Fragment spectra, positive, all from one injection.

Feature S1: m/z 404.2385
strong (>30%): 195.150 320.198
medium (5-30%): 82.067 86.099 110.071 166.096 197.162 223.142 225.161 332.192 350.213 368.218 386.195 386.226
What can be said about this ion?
Ion C18H34N3O7+, likely [M+H]+ of C18H33N3O7; structure open. Class: Carboxylic acids and derivatives. Retention time: 114 s.
Fragment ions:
368.218 C18H30N3O5+
320.198 C17H26N3O3+
225.161 C12H21N2O2+
195.150 C11H19N2O+
110.071 C5H8N3+

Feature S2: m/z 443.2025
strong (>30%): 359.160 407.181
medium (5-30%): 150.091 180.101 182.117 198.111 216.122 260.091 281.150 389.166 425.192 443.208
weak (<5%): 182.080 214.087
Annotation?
Ion C20H31N2O9+, likely [M+H]+ of C20H30N2O9; structure open. Class: Carboxylic acids and derivatives. Retention time: 114 s.
Fragment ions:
443.208 precursor
425.192 C20H29N2O8+
407.181 C20H27N2O7+
389.166 C17H27NO9+•
359.160 C19H23N2O5+
281.150 C14H21N2O4+
260.091 C11H16O7+•
214.087 C13H12NO2+
198.111 C10H16NO3+
182.117 C10H16NO2+
182.080 C9H12NO3+
180.101 C10H14NO2+
150.091 C9H12NO+
Possible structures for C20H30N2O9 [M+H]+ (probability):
CC(C)C(NCC1(O)OCC(O)C(O)C1O)C(=O)NC(Cc1ccc(O)cc1)C(=O)O: 0.10
CC(C)C(NCC(=O)C(O)C(O)C(O)CO)C(=O)NC(Cc1ccc(O)cc1)C(=O)O (in silico): 0.06
other: 0.84

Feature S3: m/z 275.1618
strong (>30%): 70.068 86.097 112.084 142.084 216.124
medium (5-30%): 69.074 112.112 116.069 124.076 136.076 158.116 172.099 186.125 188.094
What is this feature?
Fragments with one fitting formula: 112.112 C7H14N+, 86.097 C5H12N+. Often a marker: 86.097 (leucine or isoleucine immonium); isomers are possible. Retention time: 114 s.

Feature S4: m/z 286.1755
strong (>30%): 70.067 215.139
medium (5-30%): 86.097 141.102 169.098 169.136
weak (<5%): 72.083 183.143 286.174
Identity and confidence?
The ion is C13H24N3O4+. A better scan would help confirm this. Some main peaks are unassigned, so the spectrum may be mixed. Retention time: 114 s.

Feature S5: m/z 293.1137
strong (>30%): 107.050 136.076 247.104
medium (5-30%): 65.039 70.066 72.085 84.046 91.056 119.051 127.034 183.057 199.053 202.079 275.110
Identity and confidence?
Ion C14H17N2O5+, likely [M+H]+ of C14H16N2O5; structure open. Class: Carboxylic acids and derivatives. Retention time: 114 s.
Fragment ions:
183.057 C11H7N2O+
136.076 C8H10NO+
107.050 C7H7O+
70.066 C4H8N+
65.039 C5H5+

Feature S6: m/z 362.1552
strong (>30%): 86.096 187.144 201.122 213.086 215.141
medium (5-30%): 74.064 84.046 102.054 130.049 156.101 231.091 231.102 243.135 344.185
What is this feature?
Ion C14H24N3O8+, likely [M+H]+ of C14H23N3O8; structure open. A better scan would help confirm this. Retention time: 114 s.
Fragment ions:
243.135 C11H19N2O4+
231.102 C12H13N3O2+•
231.091 C13H13NO3+•
215.141 C10H19N2O3+
187.144 C9H19N2O2+
102.054 C4H8NO2+
86.096 C5H12N+
Possible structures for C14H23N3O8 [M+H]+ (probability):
Leu-Asp-Asp, CC(C)CC(N)C(=O)NC(CC(=O)O)C(=O)NC(CC(=O)O)C(=O)O: 0.15
other: 0.85

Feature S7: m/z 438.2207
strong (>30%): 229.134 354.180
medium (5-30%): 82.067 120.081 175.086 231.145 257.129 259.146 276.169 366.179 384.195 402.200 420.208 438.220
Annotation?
Neutral losses: 2 H2O to 402.200. Fragments with one fitting formula: 120.081 C8H10N+. Retention time: 115 s.

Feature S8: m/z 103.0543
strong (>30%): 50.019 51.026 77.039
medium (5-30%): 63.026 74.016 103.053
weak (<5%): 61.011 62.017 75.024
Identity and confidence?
The ion is C8H7+. Possibly formed in the source. Some main peaks are unassigned, so the spectrum may be mixed. Retention time: 117 s.

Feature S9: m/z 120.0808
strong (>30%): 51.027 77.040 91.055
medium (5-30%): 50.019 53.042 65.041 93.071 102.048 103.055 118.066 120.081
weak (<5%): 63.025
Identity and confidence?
The ion is C8H10N+. Another ion of the same compound would help confirm this. Retention time: 117 s.

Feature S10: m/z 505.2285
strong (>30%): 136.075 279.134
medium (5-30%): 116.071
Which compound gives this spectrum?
Ion C24H33N4O8+, likely [M+H]+ of C24H32N4O8; structure open. Retention time: 118 s.
Fragment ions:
279.134 C14H19N2O4+
136.075 C8H10NO+
116.071 C5H10NO2+

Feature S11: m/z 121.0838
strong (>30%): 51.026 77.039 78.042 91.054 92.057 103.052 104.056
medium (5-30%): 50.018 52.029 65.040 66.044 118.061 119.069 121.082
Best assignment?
The ion is C8H10N+. The selected precursor is its M+1 isotope peak. Retention time: 118 s.

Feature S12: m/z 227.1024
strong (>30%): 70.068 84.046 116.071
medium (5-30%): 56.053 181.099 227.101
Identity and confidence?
The ion is C10H15N2O4+. Another ion of the same compound would help confirm this. Some main peaks are unassigned, so the spectrum may be mixed. Retention time: 118 s.

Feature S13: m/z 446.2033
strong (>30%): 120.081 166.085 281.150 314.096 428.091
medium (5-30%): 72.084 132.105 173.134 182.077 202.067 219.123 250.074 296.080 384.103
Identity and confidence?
Fragments with one fitting formula: 173.134 C13H17+, 120.081 C8H10N+. Often a marker: 120.081 (phenylalanine immonium); isomers are possible. Retention time: 119 s.

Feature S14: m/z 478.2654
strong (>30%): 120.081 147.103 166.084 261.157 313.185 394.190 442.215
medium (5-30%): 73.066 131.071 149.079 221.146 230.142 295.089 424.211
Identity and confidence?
Fragments with one fitting formula: 120.081 C8H10N+. Often a marker: 120.081 (phenylalanine immonium); isomers are possible. Retention time: 119 s.

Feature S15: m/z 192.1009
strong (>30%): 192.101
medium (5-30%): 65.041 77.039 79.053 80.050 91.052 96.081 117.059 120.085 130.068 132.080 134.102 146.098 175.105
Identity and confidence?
The ion is C11H14NO2+. Retention time: 120 s.

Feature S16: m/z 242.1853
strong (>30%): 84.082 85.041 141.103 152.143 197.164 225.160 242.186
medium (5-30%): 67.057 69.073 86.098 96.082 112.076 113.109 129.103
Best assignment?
Ion C12H24N3O2+, likely [M+H]+ of C12H23N3O2; structure open. Retention time: 120 s.
Fragment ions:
242.186 precursor
225.160 C12H21N2O2+
197.164 C11H21N2O+
152.143 C10H18N+
141.103 C7H13N2O+
129.103 C6H13N2O+
112.076 C6H10NO+
84.082 C5H10N+
Possible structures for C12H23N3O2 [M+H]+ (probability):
3-(4-aminobutyl)-6-(2-methylpropyl)piperazine-2,5-dione, CC(C)CC1NC(=O)C(CCCCN)NC1=O: 0.40
3-(4-aminobutyl)-6-[(2S)-butan-2-yl]piperazine-2,5-dione, CCC(C)C1NC(=O)C(CCCCN)NC1=O (in silico): 0.10
other: 0.50

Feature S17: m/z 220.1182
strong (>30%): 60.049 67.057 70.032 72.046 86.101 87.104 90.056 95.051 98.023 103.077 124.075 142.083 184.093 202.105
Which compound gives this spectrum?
[M+H]+ of C9H17NO5; best candidate, uncertain: pantothenic acid, CC(C)(CO)C(O)C(=O)NCCC(=O)O. Some main peaks are unassigned, so the spectrum may be mixed. Retention time: 121 s.

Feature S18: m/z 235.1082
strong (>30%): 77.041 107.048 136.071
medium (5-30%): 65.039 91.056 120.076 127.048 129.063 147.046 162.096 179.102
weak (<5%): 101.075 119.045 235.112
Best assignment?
Tentative composition C12H15N2O3+. This spectrum alone may not be enough to confirm it. Some main peaks are unassigned, so the spectrum may be mixed. Retention time: 121 s.

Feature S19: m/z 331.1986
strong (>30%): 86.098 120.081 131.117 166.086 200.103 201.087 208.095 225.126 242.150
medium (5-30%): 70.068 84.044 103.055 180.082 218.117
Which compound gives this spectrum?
Ion C14H27N4O5+, likely [M+H]+ of C14H26N4O5; structure open. Retention time: 121 s.
Fragment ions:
242.150 C11H20N3O3+
201.087 C8H13N2O4+
200.103 C8H14N3O3+
180.082 C13H10N+
120.081 C8H10N+
103.055 C8H7+
84.044 C4H6NO+
Possible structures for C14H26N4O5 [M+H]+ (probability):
Leu-Gln-Ala, CC(C)CC(N)C(=O)NC(CCC(N)=O)C(=O)NC(C)C(=O)O: 0.16
Ile-Gln-Ala, CCC(C)C(N)C(=O)NC(CCC(N)=O)C(=O)NC(C)C(=O)O: 0.13
other: 0.71

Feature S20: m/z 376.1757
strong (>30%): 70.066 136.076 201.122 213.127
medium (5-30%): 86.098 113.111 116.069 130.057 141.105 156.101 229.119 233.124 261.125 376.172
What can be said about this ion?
Fragments with one fitting formula: 86.098 C5H12N+, 70.066 C4H8N+. Often a marker: 86.098 (leucine or isoleucine immonium), 70.066 (proline immonium); isomers are possible. Retention time: 121 s.

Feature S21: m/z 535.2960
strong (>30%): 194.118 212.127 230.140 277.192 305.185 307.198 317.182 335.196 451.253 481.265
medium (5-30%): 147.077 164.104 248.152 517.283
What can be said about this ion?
Neutral losses: 3 H2O to 481.265. Retention time: 121 s.

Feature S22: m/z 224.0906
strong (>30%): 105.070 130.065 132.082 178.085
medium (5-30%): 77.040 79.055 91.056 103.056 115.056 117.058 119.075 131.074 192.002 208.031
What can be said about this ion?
[M+H]+ of C11H13NO4; best candidate, uncertain: 2-(carboxymethylamino)-3-phenylpropanoic acid, O=C(O)CNC(Cc1ccccc1)C(=O)O. Class: Carboxylic acids and derivatives. Retention time: 122 s.
Fragment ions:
178.085 C10H12NO2+
132.082 C9H10N+
130.065 C9H8N+
117.058 C8H7N+•
105.070 C8H9+
79.055 C6H7+
Possible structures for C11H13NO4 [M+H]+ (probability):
2-(carboxymethylamino)-3-phenylpropanoic acid, O=C(O)CNC(Cc1ccccc1)C(=O)O: 0.59
other: 0.41

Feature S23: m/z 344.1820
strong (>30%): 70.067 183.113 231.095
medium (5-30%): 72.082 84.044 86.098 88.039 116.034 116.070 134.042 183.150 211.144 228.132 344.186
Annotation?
Ion C15H26N3O6+, likely [M+H]+ of C15H25N3O6; structure open. Some main peaks are unassigned, so the spectrum may be mixed. Retention time: 122 s.

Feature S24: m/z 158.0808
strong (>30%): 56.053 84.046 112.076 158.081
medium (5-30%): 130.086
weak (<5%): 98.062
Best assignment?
Tentative composition C7H12NO3+. A better scan would help confirm this. Some main peaks are unassigned, so the spectrum may be mixed. Retention time: 124 s.

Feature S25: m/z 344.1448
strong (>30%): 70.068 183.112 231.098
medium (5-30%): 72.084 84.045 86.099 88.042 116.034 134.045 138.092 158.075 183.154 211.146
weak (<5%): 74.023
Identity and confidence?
Fragments with one fitting formula: 116.034 C4H6NO3+, 84.045 C4H6NO+. Often a marker: 84.045 (glutamate or glutamine fragment); isomers are possible. Retention time: 124 s.

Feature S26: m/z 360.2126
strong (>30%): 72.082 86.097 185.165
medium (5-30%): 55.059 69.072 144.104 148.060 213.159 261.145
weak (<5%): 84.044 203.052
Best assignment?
Tentatively Ile-Val-Glu, CCC(C)C(N)C(=O)NC(C(=O)NC(CCC(=O)O)C(=O)O)C(C)C or a related isomer (C16H29N3O6, [M+H]+). Class: Polypeptides. Retention time: 124 s.
Fragment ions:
261.145 C11H21N2O5+
213.159 C11H21N2O2+
185.165 C10H21N2O+
148.060 C5H10NO4+
86.097 C5H12N+
84.044 C4H6NO+
Possible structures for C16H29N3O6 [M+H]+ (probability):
Leu-Val-Glu, CC(C)CC(N)C(=O)NC(C(=O)NC(CCC(=O)O)C(=O)O)C(C)C: 0.18
Ile-Val-Glu, CCC(C)C(N)C(=O)NC(C(=O)NC(CCC(=O)O)C(=O)O)C(C)C: 0.09
Val-Leu-Glu, CC(C)CC(NC(=O)C(N)C(C)C)C(=O)NC(CCC(=O)O)C(=O)O: 0.04
other: 0.69

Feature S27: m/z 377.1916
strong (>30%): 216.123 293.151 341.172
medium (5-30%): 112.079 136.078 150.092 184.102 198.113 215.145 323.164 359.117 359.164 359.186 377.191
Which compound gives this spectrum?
Ion C16H29N2O8+, likely [M+H]+ of C16H28N2O8; structure open. Class: Carboxylic acids and derivatives. Retention time: 124 s.
Fragment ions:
377.191 precursor
341.172 C16H25N2O6+
293.151 C15H21N2O4+
216.123 C10H18NO4+
215.145 C15H19O+
198.113 C10H16NO3+
150.092 C9H12NO+
Possible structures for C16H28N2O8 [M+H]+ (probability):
CC(C)C(NCC(=O)C(O)C(O)C(O)CO)C(=O)N1CCCC1C(=O)O (in silico): 0.09
CC(C)C(NCC1(O)OC(CO)C(O)C1O)C(=O)N1CCCC1C(=O)O (in silico): 0.05
other: 0.86

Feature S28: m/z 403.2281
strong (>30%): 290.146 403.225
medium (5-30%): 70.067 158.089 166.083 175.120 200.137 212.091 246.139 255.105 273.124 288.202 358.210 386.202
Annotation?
Neutral losses: NH3 to 386.202. Retention time: 124 s.

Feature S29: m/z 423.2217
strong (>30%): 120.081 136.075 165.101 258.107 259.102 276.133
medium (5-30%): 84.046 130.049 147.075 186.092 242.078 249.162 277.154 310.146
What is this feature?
Tentative composition C20H31N4O6+. Retention time: 124 s.
Fragment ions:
310.146 C19H20NO3+
277.154 C15H21N2O3+
276.133 C14H18N3O3+
258.107 C10H16N3O5+
249.162 C14H21N2O2+
242.078 C9H12N3O5+
186.092 C12H12NO+
136.075 C8H10NO+
120.081 C8H10N+
84.046 C4H6NO+
Possible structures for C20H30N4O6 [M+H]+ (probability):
Tyr-Leu-Gln, CC(C)CC(NC(=O)C(N)Cc1ccc(O)cc1)C(=O)NC(CCC(N)=O)C(=O)O: 0.14
CCC(CO)C(NC(=O)C(N)Cc1ccccc1)C(=O)NC(CCC(N)=O)C(=O)O (in silico): 0.03
other: 0.83

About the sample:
Source given for the study: vinegar
Mass spectrometer: Agilent 5977B,  TripleTOF5600
Run details: material: commercial vinegar
Dataset: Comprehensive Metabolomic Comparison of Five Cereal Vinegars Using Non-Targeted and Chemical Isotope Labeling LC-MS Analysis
Keywords: GC-MS, LC-MS
